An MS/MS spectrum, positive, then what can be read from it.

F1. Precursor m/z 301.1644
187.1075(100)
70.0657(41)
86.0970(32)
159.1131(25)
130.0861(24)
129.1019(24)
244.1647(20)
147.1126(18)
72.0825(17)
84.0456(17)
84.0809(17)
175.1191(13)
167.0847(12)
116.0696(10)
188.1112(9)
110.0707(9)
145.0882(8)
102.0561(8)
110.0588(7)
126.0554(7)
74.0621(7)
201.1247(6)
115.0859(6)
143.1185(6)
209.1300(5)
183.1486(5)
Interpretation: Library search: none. Formula: undetermined. Fragments with one fitting formula: 147.1126 C6H15N2O2+, 143.1185 C7H15N2O+, 126.0554 C6H8NO2+, 115.0859 C5H11N2O+, 110.0707 C5H8N3+, 86.0970 C5H12N+, 84.0809 C5H10N+, 70.0657 C4H8N+. Commonly read as 86.0970 (leucine or isoleucine immonium), 84.0809 (lysine or pipecolate immonium), 70.0657 (proline immonium), though other structures fit. RT = 1.0 min

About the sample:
Source: Mus musculus
Mass spectrometer: impact
Preparation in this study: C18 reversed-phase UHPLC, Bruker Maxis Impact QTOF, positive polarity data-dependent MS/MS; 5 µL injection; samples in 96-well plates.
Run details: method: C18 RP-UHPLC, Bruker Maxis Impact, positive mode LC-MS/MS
Keywords: GNPS, Metabolomics, mus musculus
MassIVE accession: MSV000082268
